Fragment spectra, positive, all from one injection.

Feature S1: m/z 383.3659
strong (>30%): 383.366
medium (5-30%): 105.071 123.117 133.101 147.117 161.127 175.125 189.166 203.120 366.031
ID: Ion formula probably C28H47+. Retention 642 s.

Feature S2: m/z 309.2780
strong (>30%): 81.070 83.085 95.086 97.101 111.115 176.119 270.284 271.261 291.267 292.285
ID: Composition C20H37O2+; not identified further. Retention 635 s.

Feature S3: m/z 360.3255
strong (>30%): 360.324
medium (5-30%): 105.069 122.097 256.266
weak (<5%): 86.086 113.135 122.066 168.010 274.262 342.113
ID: Likely C16 0 N-Acyl 2-phenylethylamine, CCCCCCCCCCCCCCCC(=O)NCCc1ccccc1 or a close isomer (C24H41NO, [M+H]+). Retention 650 s.

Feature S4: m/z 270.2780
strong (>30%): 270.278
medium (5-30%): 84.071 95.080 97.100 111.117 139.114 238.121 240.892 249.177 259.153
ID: Ion formula probably C17H36NO+. A better scan would help confirm this. Retention 646 s.

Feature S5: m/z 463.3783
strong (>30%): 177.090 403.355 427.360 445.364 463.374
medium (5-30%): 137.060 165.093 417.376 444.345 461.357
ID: Ion formula probably C29H51O4+. Retention 632 s.

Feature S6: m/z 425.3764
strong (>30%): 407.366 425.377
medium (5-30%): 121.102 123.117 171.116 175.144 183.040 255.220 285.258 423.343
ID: Ion formula probably C30H49O+. Retention 640 s.

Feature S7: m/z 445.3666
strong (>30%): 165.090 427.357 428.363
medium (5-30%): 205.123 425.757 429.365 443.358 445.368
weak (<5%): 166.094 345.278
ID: Likely formula C29H48O3 ([M+H]+, ion C29H49O3+). Likely class: Prenol lipids. (p = 0.82). Retention 654 s.
Candidates for C29H48O3 [M+H]+, with the chance of each: Cc1c(C)c2c(c(C)c1O)CC(=O)C(C)(CCCC(C)CCCC(C)CCCC(C)C)O2 4%; Cc1c(C)c2c(c(C)c1O)CCC(C)(CCCC(C)CCCC(C)CCCC(C)C=O)O2 (in silico) 3%; Cc1c(C)c2c(c(C)c1O)CCC(C)(CCCC(C)CCCC(C)CCCC1(C)CO1)O2 (in silico) 3%; none of these 90%
Peak formulas, by exact mass: 165.090 = C10H13O2+; 205.123 = C13H17O2+; 427.357 = C29H47O2+; 428.363 = C29H48O2+•; 445.368 = C29H49O3+ precursor

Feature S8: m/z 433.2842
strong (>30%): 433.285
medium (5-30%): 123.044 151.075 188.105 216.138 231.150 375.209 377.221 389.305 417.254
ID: Likely formula C28H36N2O2 ([M+H]+, ion C28H37N2O2+). Retention 639 s.

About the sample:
Organism: Mus musculus
MS platform: Bruker impact HD (Q-TOF)
Time: embryonic day 17.5
Material: feces
Data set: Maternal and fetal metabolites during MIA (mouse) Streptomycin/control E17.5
Keywords: microbiome, fetomaternal, pregnancy, antibiotics
Accession: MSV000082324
